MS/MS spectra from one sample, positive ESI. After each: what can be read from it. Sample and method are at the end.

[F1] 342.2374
70.0671 56
86.0975 17 C5H12N+
116.0707 9 C5H10NO2+
183.1516 7
192.1030 8
197.1329 5 C15H17+
211.1432 6 C11H19N2O2+
229.1541 100 C11H21N2O3+
342.2347 14
What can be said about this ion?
Likely formula C17H31N3O4 ([M+H]+, ion C17H32N3O4+). Class: Carboxylic acids and derivatives. Estimated probability 0.95. It comes off at 10.0 min.
Structure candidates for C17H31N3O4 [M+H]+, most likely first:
  diprotin A, CCC(C)C(N)C(=O)N1CCCC1C(=O)NC(C(=O)O)C(C)CC, p=0.13
  Ile-Leu-Pro, CCC(C)C(N)C(=O)NC(CC(C)C)C(=O)N1CCCC1C(=O)O, p=0.05
  Ile-Ile-Pro, CCC(C)C(N)C(=O)NC(C(=O)N1CCCC1C(=O)O)C(C)CC, p=0.04
  something else, p=0.78

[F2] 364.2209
55.0560 5
72.0834 23
103.0549 4 C8H7+
120.0800 100 C8H10N+
165.0758 4
178.0438 4
218.1077 11 C17H14+•
219.1468 50
233.1416 5
247.1485 23
252.0506 5
261.1380 5 C18H17N2+
265.1447 7 C15H21O4+
267.1324 11 C13H19N2O4+
318.1731 6
What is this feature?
Tentatively Val-Phe-Val, CC(C)C(N)C(=O)NC(Cc1ccccc1)C(=O)NC(C(=O)O)C(C)C or a related isomer (C19H29N3O4, [M+H]+). Class: Polypeptides. Estimated probability 0.52. It comes off at 10.0 min.
Structure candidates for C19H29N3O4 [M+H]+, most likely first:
  Phe-Val-Val, CC(C)C(NC(=O)C(NC(=O)C(N)Cc1ccccc1)C(C)C)C(=O)O, p=0.30
  Val-Phe-Val, CC(C)C(N)C(=O)NC(Cc1ccccc1)C(=O)NC(C(=O)O)C(C)C, p=0.05
  something else, p=0.65

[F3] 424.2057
74.0632 5
84.0836 24
120.0822 11
130.0858 87 C6H12NO2+
154.0196 14
166.0852 14
186.1120 23 C9H16NO3+
196.0712 6 C8H10N3O3+
213.1308 8
231.1357 32 C10H19N2O4+
241.1170 8 C11H17N2O4+
249.1329 13 C11H21O6+
259.1281 21 C11H19N2O5+
267.1283 18
279.1351 11 C14H19N2O4+
295.0986 6 C18H15O4+
295.1632 7
325.1379 8 C15H21N2O6+
378.1218 19
378.1391 13
406.2010 11
424.2066 100 C20H30N3O7+ (precursor)
Best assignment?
Ion formula probably C20H30N3O7+. Estimated probability 0.57. It comes off at 10.0 min.
Structure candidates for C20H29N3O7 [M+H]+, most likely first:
  CCOC(=O)CCC(N)C(=O)NC(C(=O)NC(Cc1ccccc1)C(=O)O)C(C)O (in silico), p=0.11
  something else, p=0.89

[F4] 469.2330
69.0683 8
70.0678 27
84.0462 25
86.0983 68
116.0708 100 C5H10NO2+
117.0759 10
129.0650 13 C5H9N2O2+
130.0547 8
195.0750 31
213.1188 12
229.1546 20 C11H21N2O3+
230.1538 10 C15H20NO+
240.0973 26
241.0969 49 C14H13N2O2+
241.1269 10
326.1698 15
326.1925 16 C24H24N+
352.1741 8 C18H26NO6+
353.1786 21 C25H23NO+•
354.1819 42 C22H26O4+•
451.1659 9
451.1932 14
What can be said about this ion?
Ion formula probably C26H33N2O6+. Estimated probability 0.57. It comes off at 10.0 min.

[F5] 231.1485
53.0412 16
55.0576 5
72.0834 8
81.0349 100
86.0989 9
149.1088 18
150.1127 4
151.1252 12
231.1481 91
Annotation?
Ion formula probably C14H19N2O+. The call may need more than this one scan. It comes off at 10.0 min.

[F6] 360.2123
60.0472 6
69.0716 8
70.0669 5
72.0825 9
86.0973 100 C5H12N+
112.0390 5 C5H6NO2+
125.0717 5 C6H9N2O+
156.1240 4
185.1634 8
195.0756 6 C9H11N2O3+
197.1212 5
212.0984 5
222.0928 10
225.1259 14 C14H15N3+•
228.1314 6
229.1338 7 C14H17N2O+
231.1688 12
247.1441 5 C14H19N2O2+
297.2090 4
316.1421 8
342.1883 5
360.2094 6 C16H30N3O6+ (precursor)
Annotation?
Likely formula C16H29N3O6 ([M+H]+, ion C16H30N3O6+). Estimated probability 0.73. It comes off at 10.0 min.
Structure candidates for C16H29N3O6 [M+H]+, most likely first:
  Leu-Asp-Ile, CCC(C)C(NC(=O)C(CC(=O)O)NC(=O)C(N)CC(C)C)C(=O)O, p=0.13
  Leu-Asp-Leu, CC(C)CC(N)C(=O)NC(CC(=O)O)C(=O)NC(CC(C)C)C(=O)O, p=0.11
  Ile-Asp-Ile, CCC(C)C(N)C(=O)NC(CC(=O)O)C(=O)NC(C(=O)O)C(C)CC, p=0.09
  Ile-Ile-Asp, CCC(C)C(N)C(=O)NC(C(=O)NC(CC(=O)O)C(=O)O)C(C)CC, p=0.05
  Ile-Asp-Leu, CCC(C)C(N)C(=O)NC(CC(=O)O)C(=O)NC(CC(C)C)C(=O)O, p=0.05
  something else, p=0.57

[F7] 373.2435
69.0696 13 C5H9+
73.0498 10
83.0639 12
84.0456 11
86.0970 79 C5H12N+
131.1163 11
196.1467 11
197.1293 26 C10H17N2O2+
208.0940 11 C6H14N3O5+
214.1494 15
225.1208 15 C6H17N4O5+
242.1519 100
243.1314 26
250.9857 8
252.9644 23
260.1554 11
264.0837 8
267.0003 17
268.9941 39
283.0700 17
355.1650 13
357.0684 26
What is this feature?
Ion formula probably C17H33N4O5+. Estimated probability 0.78. It comes off at 10.0 min.
Structure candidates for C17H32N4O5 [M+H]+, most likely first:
  Gln-Ile-Ile, CCC(C)C(NC(=O)C(NC(=O)C(N)CCC(N)=O)C(C)CC)C(=O)O, p=0.13
  Leu-Gln-Ile, CCC(C)C(NC(=O)C(CCC(N)=O)NC(=O)C(N)CC(C)C)C(=O)O, p=0.12
  Gln-Ile-Leu, CCC(C)C(NC(=O)C(N)CCC(N)=O)C(=O)NC(CC(C)C)C(=O)O, p=0.09
  Ile-Gln-Ile, CCC(C)C(N)C(=O)NC(CCC(N)=O)C(=O)NC(C(=O)O)C(C)CC, p=0.09
  Leu-Gln-Leu, CC(C)CC(N)C(=O)NC(CCC(N)=O)C(=O)NC(CC(C)C)C(=O)O, p=0.07
  something else, p=0.50

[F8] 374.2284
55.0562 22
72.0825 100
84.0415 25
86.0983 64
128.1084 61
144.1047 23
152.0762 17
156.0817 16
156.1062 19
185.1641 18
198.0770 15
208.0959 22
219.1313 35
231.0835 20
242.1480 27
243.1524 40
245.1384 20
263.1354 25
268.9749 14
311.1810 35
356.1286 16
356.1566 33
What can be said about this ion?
By mass alone: 156.0817 C11H10N+. It comes off at 10.1 min.

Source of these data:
Source given for the study: vinegar
MS platform: Agilent 5977B,  TripleTOF5600
Material: commercial vinegar
Data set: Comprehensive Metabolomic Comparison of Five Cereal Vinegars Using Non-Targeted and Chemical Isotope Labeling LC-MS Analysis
